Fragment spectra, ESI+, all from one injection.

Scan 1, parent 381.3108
67.055 (6, C5H7+), 69.070 (4, C5H9+), 70.066 (5, C4H8N+), 72.081 (29, C4H10N+), 81.070 (8, C6H9+), 93.070 (4, C7H9+), 95.086 (7, C7H11+), 98.060 (6, C5H8NO+), 109.102 (3, C8H13+), 115.087 (6, C5H11N2O+), 117.070 (3, C9H9+), 121.102 (3, C9H13+), 131.086 (4, C10H11+), 133.102 (3, C10H13+), 145.101 (4, C11H13+), 159.117 (4, C12H15+), 161.097 (4, C11H13O+), 187.112 (9, C13H15O+ (C9H26N2O2 lost)), 229.197 (6), 257.191 (12), 328.264 (11, C22H34NO+ (2 H2O + NH3 lost)), 345.292 (14, C22H37N2O+ (2 H2O lost)), 346.277 (8, C22H36NO2+ (H2O + NH3 lost)), 362.290 (4), 363.302 (10, C22H39N2O2+ (H2O lost)), 364.285 (18, C22H38NO3+ (NH3 lost)), 365.290 (5), 381.312 (100, C22H41N2O3+ (precursor))
C22H41N2O3+; most likely C22H40N2O3 as [M+H]+. No structure assigned. A better scan would help confirm this. Confidence 0.77. tR 4.0 min.

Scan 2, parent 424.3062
95.086 (8, C7H11+), 145.101 (6, C11H13+), 157.102 (5, C12H13+), 199.148 (5, C15H19+), 209.133 (8, C16H17+), 225.164 (6, C17H21+ (C7H21NO5 lost)), 227.143 (8, C16H19O+ (C8H23NO4 lost)), 235.148 (14), 243.138 (6), 245.154 (17), 253.159 (16), 271.169 (27), 272.173 (6), 285.185 (6), 297.184 (7), 317.227 (17), 318.230 (5), 335.237 (45, C24H31O+ (H11NO4 lost)), 336.240 (12), 352.236 (8), 353.248 (100, C24H33O2+ (H9NO3 lost)), 354.252 (27), 370.246 (17), 371.258 (38, C24H35O3+ (2 H2O + NH3 lost)), 372.262 (12), 388.256 (6), 389.269 (25, C24H37O4+ (H2O + NH3 lost)), 390.274 (6)
Tentatively 7-Ketodeoxycholic acid, CC(CCC(=O)O)C1CCC2C3C(=O)CC4CC(O)CCC4(C)C3CC(O)C12C (C24H38O5, [M+NH4]+). Class: Steroids and steroid derivatives. Confidence 0.66. tR 4.0 min.
Ranked candidates for C24H38O5 [M+NH4]+: 7-Ketodeoxycholic acid, CC(CCC(=O)O)C1CCC2C3C(=O)CC4CC(O)CCC4(C)C3CC(O)C12C: 66%; none of these: 34%

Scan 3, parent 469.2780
69.070 (1, C5H9+), 70.066 (2, C4H8N+), 81.070 (2, C6H9+), 84.081 (2, C5H10N+), 85.029 (2, C4H5O2+), 86.097 (2, C5H12N+), 93.070 (2, C7H9+), 95.086 (4, C7H11+), 107.086 (2, C8H11+), 109.101 (2, C8H13+), 116.071 (2, C5H10NO2+), 119.086 (4, C9H11+), 121.102 (2, C9H13+), 123.117 (2, C9H15+), 133.102 (2, C10H13+), 140.068 (15), 147.117 (2, C11H15+), 159.118 (3, C12H15+), 161.133 (1, C12H17+), 171.118 (1, C13H15+), 191.106 (1, C12H15O2+), 197.133 (1, C15H17+), 218.245 (1), 337.235 (12, C16H29N6O2+ (C5H8O4 lost)), 427.244 (2), 429.261 (16, C19H35N5O6+•), 451.265 (2, C21H35N6O5+ (H2O lost)), 469.278 (100, C21H37N6O6+ (precursor))
Ion formula probably C21H37N6O6+. The call may need more than this one scan. Confidence 0.61. tR 4.2 min.
Ranked candidates for C21H36N6O6 [M+H]+: CC(NC(=O)C1CCCN1)C(=O)NCC(=O)N1CCCC1C(=O)NC(CCCCN)C(=O)O (in silico): 12%; none of these: 88%

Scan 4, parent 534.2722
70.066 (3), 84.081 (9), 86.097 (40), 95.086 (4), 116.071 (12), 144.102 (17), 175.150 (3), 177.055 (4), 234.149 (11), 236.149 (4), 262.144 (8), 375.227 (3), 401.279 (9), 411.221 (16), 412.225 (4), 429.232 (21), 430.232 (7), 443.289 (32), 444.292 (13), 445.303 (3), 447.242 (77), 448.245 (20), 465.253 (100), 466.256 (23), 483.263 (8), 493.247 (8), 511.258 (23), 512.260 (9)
By mass alone: 116.071 C5H10NO2+, 86.097 C5H12N+, 84.081 C5H10N+. Formula candidates: C25H44NO9S+ (88% of fragment height). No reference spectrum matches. tR 3.9 min.

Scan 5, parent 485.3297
81.070 (20, C6H9+), 93.070 (15, C7H9+), 95.086 (38, C7H11+), 105.070 (19, C8H9+), 107.086 (22, C8H11+), 109.101 (27, C8H13+), 111.081 (100, C7H11O+), 119.086 (22, C9H11+), 121.101 (26, C9H13+), 133.102 (22, C10H13+), 135.117 (15, C10H15+), 145.101 (27, C11H13+), 147.117 (25, C11H15+), 149.133 (23, C11H17+), 159.117 (43, C12H15+), 161.133 (42, C12H17+), 163.148 (19, C12H19+), 173.133 (57, C13H17+), 175.149 (25, C13H19+), 187.149 (25, C14H19+), 189.164 (26, C14H21+), 201.164 (60, C15H21+), 203.180 (17, C15H23+), 215.180 (16, C16H23+), 219.139 (16, C14H19O2+), 219.174 (13, C15H23O+), 233.154 (18, C15H21O2+), 467.319 (20, C30H43O4+ (H2O lost))
C30H45O5+; most likely C30H44O5 as [M+H]+. No structure assigned. Class: Prenol lipids. Confidence 0.83. tR 4.0 min.

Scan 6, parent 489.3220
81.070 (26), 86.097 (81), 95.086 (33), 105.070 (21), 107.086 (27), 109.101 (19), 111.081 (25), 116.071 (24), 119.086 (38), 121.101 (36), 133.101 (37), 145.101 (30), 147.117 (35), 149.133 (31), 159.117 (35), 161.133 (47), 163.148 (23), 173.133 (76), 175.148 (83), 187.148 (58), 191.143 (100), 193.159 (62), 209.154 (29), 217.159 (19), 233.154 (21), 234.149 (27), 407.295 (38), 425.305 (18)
Losses from the precursor: CH2O2 + H2O to 425.305. By mass alone: 173.133 C13H17+, 163.148 C12H19+, 161.133 C12H17+, 159.117 C12H15+, 149.133 C11H17+, 147.117 C11H15+, 145.101 C11H13+, 133.101 C10H13+, 121.101 C9H13+, 119.086 C9H11+, 116.071 C5H10NO2+, 109.101 C8H13+, 107.086 C8H11+, 105.070 C8H9+, 95.086 C7H11+, 86.097 C5H12N+, 81.070 C6H9+. Formula: undetermined. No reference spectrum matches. tR 4.1 min.

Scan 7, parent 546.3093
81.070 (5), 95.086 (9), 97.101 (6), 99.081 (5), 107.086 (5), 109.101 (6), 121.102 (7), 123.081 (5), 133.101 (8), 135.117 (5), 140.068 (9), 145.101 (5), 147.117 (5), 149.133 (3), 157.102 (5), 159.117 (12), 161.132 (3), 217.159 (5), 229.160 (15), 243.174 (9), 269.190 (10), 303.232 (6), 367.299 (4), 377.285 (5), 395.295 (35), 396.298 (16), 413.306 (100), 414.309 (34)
Ion formula probably C27H48NO8S+. tR 4.2 min.

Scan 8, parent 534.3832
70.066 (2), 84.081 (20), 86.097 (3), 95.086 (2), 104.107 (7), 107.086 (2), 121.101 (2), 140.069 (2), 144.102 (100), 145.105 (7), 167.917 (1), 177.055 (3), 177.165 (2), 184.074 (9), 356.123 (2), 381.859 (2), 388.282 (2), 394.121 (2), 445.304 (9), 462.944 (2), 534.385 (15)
Formula candidates: C28H56NO6S+ (83% of fragment height). If right, neutral C28H55NO6S, [M+H]+. If C28H56NO6S+: assigned ions: 144.102 C7H14NO2+, 104.107 C5H14NO+, 84.081 C5H10N+. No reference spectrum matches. tR 4.1 min.

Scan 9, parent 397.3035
57.070 (4, C4H9+), 67.055 (4, C5H7+), 69.070 (8, C5H9+), 70.066 (62, C4H8N+), 81.070 (8, C6H9+), 86.097 (3, C5H12N+), 87.092 (33, C4H11N2+), 88.076 (4, C4H10NO+), 93.070 (4, C7H9+), 95.085 (8, C7H11+), 107.085 (4, C8H11+), 109.102 (8, C8H13+), 110.097 (3, C7H12N+), 119.086 (3, C9H11+), 121.101 (4, C9H13+), 135.117 (3, C10H15+), 163.076 (3, C10H11O2+), 221.081 (3), 239.092 (9), 279.231 (4, C18H31O2+ (C4H10N2O2 lost)), 282.205 (3), 332.260 (12, C21H34NO2+ (CH7NO2 lost)), 333.262 (3), 361.203 (3), 361.286 (23, C22H37N2O2+ (2 H2O lost)), 379.295 (32, C22H39N2O3+ (H2O lost)), 380.299 (8), 397.305 (100, C22H41N2O4+ (precursor))
Ion formula probably C22H41N2O4+. Confidence 0.73. tR 4.1 min.

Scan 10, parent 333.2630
67.055 (21, C5H7+), 69.070 (7, C5H9+), 81.070 (31, C6H9+), 83.086 (5, C6H11+), 85.101 (9, C6H13+), 93.070 (6, C7H9+), 95.086 (29, C7H11+), 97.101 (5, C7H13+), 99.081 (5, C6H11O+), 105.034 (7, C7H5O+), 107.086 (5, C8H11+), 109.101 (14, C8H13+), 113.096 (11, C7H13O+), 121.101 (9, C9H13+), 123.117 (12, C9H15+), 133.101 (8, C10H13+), 135.117 (6, C10H15+ (C8H22O5 lost)), 137.133 (10, C10H17+ (C8H20O5 lost)), 147.117 (6, C11H15+ (C7H22O5 lost)), 149.060 (100), 149.133 (10, C11H17+ (C7H20O5 lost)), 150.064 (15), 195.138 (4), 243.211 (4, C18H27+ (H10O5 lost)), 261.221 (8, C18H29O+ (H8O4 lost)), 279.232 (52, C18H31O2+ (3 H2O lost)), 280.236 (13), 297.243 (6, C18H33O3+ (2 H2O lost))
Ion formula C18H37O5+; adduct and structure open. Class: Fatty Acyls. Confidence 1.00. tR 4.0 min.

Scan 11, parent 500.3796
57.034 (7, C3H5O+), 59.050 (100, C3H7O+), 60.053 (3), 70.066 (1), 86.097 (2), 95.086 (1), 115.076 (3), 117.091 (41, C6H13O2+), 118.086 (9), 118.095 (3), 140.068 (4), 142.027 (4), 175.133 (15, C9H19O3+), 176.137 (2), 233.176 (4), 447.351 (3), 448.352 (1)
Likely PPG (8), CC(O)COC(C)COC(C)COC(C)COC(C)COC(C)COC(C)COC(C)CO (C24H50O9, [M+NH4]+). Class: Organooxygen compounds. Confidence 0.72. tR 4.0 min.
Ranked candidates for C24H50O9 [M+NH4]+: PPG (8), CC(O)COC(C)COC(C)COC(C)COC(C)COC(C)COC(C)COC(C)CO: 72%; CC(O)COC(C)COC(C)COC(C)COCC(C)OCC(C)OCC(C)OCC(C)O: 6%; none of these: 22%

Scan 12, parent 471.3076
81.070 (35, C6H9+), 93.070 (32, C7H9+), 95.086 (77, C7H11+), 107.086 (48, C8H11+), 109.102 (38, C8H13+), 111.080 (27, C7H11O+), 119.086 (42, C9H11+), 121.102 (58, C9H13+), 133.102 (31, C10H13+), 135.117 (28, C10H15+), 137.096 (30, C9H13O+), 140.069 (98), 145.102 (39, C11H13+), 147.117 (56, C11H15+), 149.133 (36, C11H17+), 159.117 (53, C12H15+), 161.133 (42, C12H17+), 163.149 (54, C12H19+), 173.133 (54, C13H17+), 175.148 (47, C13H19+), 187.149 (80, C14H19+), 189.164 (39, C14H21+), 191.144 (27, C13H19O+), 201.164 (34, C15H21+), 407.295 (39, C28H39O2+ (CH2O2 + H2O lost)), 425.306 (40, C28H41O3+ (CH2O2 lost)), 429.262 (51, C26H37O5+ (C3H6 lost)), 431.277 (100, C26H39O5+ (C3H4 lost))
C29H43O5+; most likely C29H42O5 as [M+H]+. No structure assigned. Confidence 0.75. tR 4.1 min.

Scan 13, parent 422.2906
95.086 (4, C7H11+), 107.086 (3), 119.086 (4), 123.056 (4), 145.101 (4, C11H13+), 159.117 (5, C12H15+), 197.133 (5, C15H17+), 199.148 (5, C15H19+), 209.133 (9, C16H17+), 223.149 (5, C17H19+ (C7H21NO5 lost)), 227.144 (4, C16H19O+ (C8H21NO4 lost)), 229.159 (9, C16H21O+ (C8H19NO4 lost)), 243.138 (42), 244.142 (6), 269.154 (7), 305.226 (9, C23H29+ (CH11NO5 lost)), 323.237 (17, C23H31O+ (CH9NO4 lost)), 324.240 (4), 333.221 (12, C24H29O+ (H11NO4 lost)), 351.232 (39, C24H31O2+ (H9NO3 lost)), 352.236 (11), 369.243 (100, C24H33O3+ (2 H2O + NH3 lost)), 370.247 (27), 387.254 (57, C24H35O4+ (H2O + NH3 lost)), 388.257 (17), 405.265 (20, C24H37O5+ (NH3 lost)), 406.269 (5), 422.295 (4, C24H40NO5+ (precursor))
[M+NH4]+ of C24H36O5; a weak lead is 3a-7,12-diketo-cholanic-acid, CC(CCC(=O)O)C1CCC2C3C(=O)CC4CC(O)CCC4(C)C3CC(=O)C12C or something close to it. Class: Steroids and steroid derivatives. Confidence 0.69. tR 4.1 min.
Ranked candidates for C24H36O5 [M+NH4]+: 3a-7,12-diketo-cholanic-acid, CC(CCC(=O)O)C1CCC2C3C(=O)CC4CC(O)CCC4(C)C3CC(=O)C12C: 46%; none of these: 54%

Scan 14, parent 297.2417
67.055 (44, C5H7+), 69.070 (16, C5H9+), 71.050 (9, C4H7O+), 79.055 (8, C6H7+), 81.070 (100, C6H9+), 83.086 (18, C6H11+), 87.044 (9, C4H7O2+), 93.070 (19, C7H9+), 95.086 (100, C7H11+), 96.089 (9), 97.101 (16, C7H13+), 105.070 (9, C8H9+ (C10H24O3 lost)), 107.086 (15, C8H11+ (C10H22O3 lost)), 109.101 (54, C8H13+ (C10H20O3 lost)), 119.086 (8, C9H11+ (C9H22O3 lost)), 121.101 (28, C9H13+ (C9H20O3 lost)), 123.117 (25, C9H15+ (C9H18O3 lost)), 133.101 (12, C10H13+ (C8H20O3 lost)), 135.117 (17, C10H15+ (C8H18O3 lost)), 137.133 (11, C10H17+ (C8H16O3 lost)), 147.117 (14, C11H15+ (C7H18O3 lost)), 149.133 (10, C11H17+ (C7H16O3 lost)), 161.133 (19, C12H17+ (C6H16O3 lost)), 165.128 (9, C11H17O+ (C7H16O2 lost)), 232.929 (14), 250.939 (9), 261.222 (12, C18H29O+ (2 H2O lost)), 279.232 (19, C18H31O2+ (H2O lost))
Tentatively the lipid FA 18:1;O2 (C18H34O4, [M+H-H2O]+). Confidence 0.55. tR 4.2 min.

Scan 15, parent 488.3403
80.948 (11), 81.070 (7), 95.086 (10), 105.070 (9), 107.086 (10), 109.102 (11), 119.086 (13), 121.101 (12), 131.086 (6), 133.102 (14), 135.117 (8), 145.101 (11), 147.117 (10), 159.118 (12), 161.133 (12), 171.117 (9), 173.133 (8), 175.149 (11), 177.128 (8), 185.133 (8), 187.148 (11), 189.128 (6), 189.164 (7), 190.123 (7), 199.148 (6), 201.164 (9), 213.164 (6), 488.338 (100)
Formula candidates: C26H50NO5S+ (95% of fragment height); C29H46NO5+ (95% of fragment height). If C26H50NO5S+: peaks explained: 213.164 C16H21+, 201.164 C15H21+, 199.148 C15H19+, 190.123 C12H16NO+, 189.164 C14H21+, 189.128 C13H17O+, 187.148 C14H19+, 185.133 C14H17+, 177.128 C12H17O+, 175.149 C13H19+, 173.133 C13H17+, 171.117 C13H15+, 161.133 C12H17+, 159.118 C12H15+, 147.117 C11H15+, 145.101 C11H13+, 135.117 C10H15+, 133.102 C10H13+, 131.086 C10H11+, 121.101 C9H13+, 119.086 C9H11+, 109.102 C8H13+, 107.086 C8H11+, 105.070 C8H9+, 95.086 C7H11+, 81.070 C6H9+. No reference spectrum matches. tR 4.2 min.

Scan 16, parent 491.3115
69.070 (7, C5H9+), 81.070 (8, C6H9+), 82.065 (8, C5H8N+), 84.081 (100, C5H10N+), 100.112 (14, C6H14N+), 121.101 (8, C9H13+), 126.091 (7, C7H12NO+), 128.071 (24, C6H10NO2+), 128.107 (16, C7H14NO+), 130.087 (43, C6H12NO2+), 149.133 (7, C11H17+), 159.117 (8, C12H15+), 166.159 (25, C11H20N+), 173.133 (11, C13H17+), 175.149 (7, C13H19+), 183.186 (26, C11H23N2+), 187.148 (8, C14H19+), 191.143 (8, C13H19O+), 201.127 (9, C14H17O+), 255.171 (38, C13H23N2O3+), 327.195 (16, C21H27O3+ (C6H16N2O3 lost)), 404.231 (7), 405.238 (12, C22H33N2O5+ (C5H10O lost)), 410.271 (8, C26H36NO3+ (CH7NO3 lost)), 455.290 (10, C27H39N2O4+ (2 H2O lost)), 473.302 (69, C27H41N2O5+ (H2O lost)), 474.305 (27), 491.312 (17, C27H43N2O6+ (precursor))
Ion formula probably C27H43N2O6+. Confidence 0.77. tR 4.0 min.

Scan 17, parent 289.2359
55.055 (42, C4H7+), 57.070 (23, C4H9+), 67.055 (29, C5H7+), 69.070 (89, C5H9+), 81.070 (78, C6H9+), 83.086 (100, C6H11+), 93.070 (71, C7H9+ (C9H24O4 lost)), 95.086 (78, C7H11+ (C9H22O4 lost)), 97.101 (93, C7H13+ (C9H20O4 lost)), 100.112 (33), 107.086 (27, C8H11+ (C8H22O4 lost)), 109.101 (39, C8H13+ (C8H20O4 lost)), 111.117 (44, C8H15+ (C8H18O4 lost)), 119.086 (26, C9H11+ (C7H22O4 lost)), 121.101 (66, C9H13+ (C7H20O4 lost)), 123.117 (20, C9H15+ (C7H18O4 lost)), 133.101 (34, C10H13+ (C6H20O4 lost)), 135.117 (62, C10H15+ (C6H18O4 lost)), 137.133 (17, C10H17+ (C6H16O4 lost)), 139.112 (16, C9H15O+ (C7H18O3 lost)), 147.117 (31, C11H15+ (C5H18O4 lost)), 149.133 (15, C11H17+ (C5H16O4 lost)), 161.133 (33), 165.127 (19), 175.149 (18, C13H19+ (C3H14O4 lost)), 217.196 (79, C16H25+ (H8O4 lost)), 235.206 (66, C16H27O+ (3 H2O lost)), 253.216 (58, C16H29O2+ (2 H2O lost))
C16H33O4+; most likely C16H32O4 as [M+H]+. No structure assigned. Class: Fatty Acyls. Confidence 1.00. tR 4.0 min.
Ranked candidates for C16H32O4 [M+H]+: 10,16-dihydroxyhexadecanoic acid, O=C(O)CCCCCCCCC(O)CCCCCCO: 13%; 9,16-dihydroxy-palmitic acid, O=C(O)CCCCCCCC(O)CCCCCCCO: 5%; 11,16-dihydroxyhexadecanoic acid, O=C(O)CCCCCCCCCC(O)CCCCCO: 3%; none of these: 79%

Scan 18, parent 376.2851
69.070 (1, C5H9+), 70.066 (4, C4H8N+), 72.081 (1, C4H10N+), 81.070 (1, C6H9+), 83.086 (1, C6H11+), 95.086 (2, C7H11+), 107.086 (1, C8H11+), 109.102 (1, C8H13+), 190.123 (1, C12H16NO+ (C11H22O2 lost)), 310.273 (3, C19H36NO2+ (C4H2O lost)), 311.276 (1), 314.249 (1, C21H32NO+ (C2H6O2 lost)), 332.261 (1, C21H34NO2+ (C2H4O lost)), 339.302 (2), 342.243 (1, C22H32NO2+ (CH6O lost)), 357.311 (3), 358.315 (1), 359.270 (1), 376.285 (100, C23H38NO3+ (precursor))
Ion formula probably C23H38NO3+. Confidence 0.78. tR 4.1 min.

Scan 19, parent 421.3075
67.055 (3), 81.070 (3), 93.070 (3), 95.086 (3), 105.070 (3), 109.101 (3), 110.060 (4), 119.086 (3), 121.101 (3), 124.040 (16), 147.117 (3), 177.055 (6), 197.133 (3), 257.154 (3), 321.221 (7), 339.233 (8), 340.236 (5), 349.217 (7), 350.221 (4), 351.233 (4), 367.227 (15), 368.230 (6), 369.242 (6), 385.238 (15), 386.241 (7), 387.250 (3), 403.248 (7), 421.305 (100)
By mass alone: 147.117 C11H15+, 121.101 C9H13+, 119.086 C9H11+, 109.101 C8H13+, 105.070 C8H9+, 95.086 C7H11+, 93.070 C7H9+, 81.070 C6H9+, 67.055 C5H7+. Formula: undetermined. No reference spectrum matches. tR 3.9 min.

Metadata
Organism: Mus musculus
Acquired on: QExactive
Study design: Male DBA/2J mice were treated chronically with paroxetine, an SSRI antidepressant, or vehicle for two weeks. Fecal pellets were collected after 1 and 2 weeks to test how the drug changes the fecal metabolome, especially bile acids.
Sample: time: 1 week; material: feces; strain: DBA/2J
Title: Mouse Paroxetine administration
Keywords: fecal metabolome, paroxetine, mouse
